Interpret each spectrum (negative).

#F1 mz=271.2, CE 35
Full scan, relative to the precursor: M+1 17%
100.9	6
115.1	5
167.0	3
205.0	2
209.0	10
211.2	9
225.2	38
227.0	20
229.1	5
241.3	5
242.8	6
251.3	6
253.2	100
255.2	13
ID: Best ion formula, uncertain: C16H31O3-. (p = 0.70). tR 94.8 min.

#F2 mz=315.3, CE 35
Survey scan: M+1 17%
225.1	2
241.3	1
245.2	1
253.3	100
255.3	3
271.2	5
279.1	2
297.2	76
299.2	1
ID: Best ion formula, uncertain: C18H35O4-. tR 100.8 min.

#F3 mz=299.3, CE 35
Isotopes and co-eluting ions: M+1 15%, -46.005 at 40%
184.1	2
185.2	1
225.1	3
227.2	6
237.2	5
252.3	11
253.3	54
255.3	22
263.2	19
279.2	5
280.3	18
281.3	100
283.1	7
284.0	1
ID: Best ion formula, uncertain: C18H35O3-. A better scan would help confirm this. tR 100.9 min.

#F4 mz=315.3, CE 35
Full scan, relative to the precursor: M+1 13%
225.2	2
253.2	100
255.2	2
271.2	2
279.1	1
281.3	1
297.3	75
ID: Best ion formula, uncertain: C18H35O4-. tR 100.8 min.

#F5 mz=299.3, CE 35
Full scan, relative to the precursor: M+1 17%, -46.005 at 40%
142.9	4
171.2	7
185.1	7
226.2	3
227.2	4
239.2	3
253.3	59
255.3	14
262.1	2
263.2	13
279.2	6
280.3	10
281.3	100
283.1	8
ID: Best ion formula, uncertain: C18H35O3-. A better scan would help confirm this. tR 99.9 min.

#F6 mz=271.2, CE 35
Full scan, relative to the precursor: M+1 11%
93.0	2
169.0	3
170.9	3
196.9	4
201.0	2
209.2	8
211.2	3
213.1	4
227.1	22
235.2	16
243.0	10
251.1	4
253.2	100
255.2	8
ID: Best ion formula, uncertain: C16H31O3-. A better scan would help confirm this. tR 92.5 min.

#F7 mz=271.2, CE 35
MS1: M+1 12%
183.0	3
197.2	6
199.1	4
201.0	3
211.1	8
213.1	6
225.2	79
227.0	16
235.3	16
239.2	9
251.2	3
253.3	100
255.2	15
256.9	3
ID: Best ion formula, uncertain: C16H31O3-. A better scan would help confirm this. tR 92.4 min.

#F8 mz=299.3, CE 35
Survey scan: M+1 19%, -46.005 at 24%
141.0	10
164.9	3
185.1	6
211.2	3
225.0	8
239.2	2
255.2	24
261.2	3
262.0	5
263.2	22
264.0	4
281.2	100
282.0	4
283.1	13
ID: Best ion formula, uncertain: C18H35O3-. A better scan would help confirm this. tR 95.5 min.

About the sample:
Listed for the study as a whole: food metagenome, blank sample
Mass spectrometer: LTQ-FT (Thermo Fisher Scientific)
Sample metadata: organism: food metagenome; food: Tofu
Title: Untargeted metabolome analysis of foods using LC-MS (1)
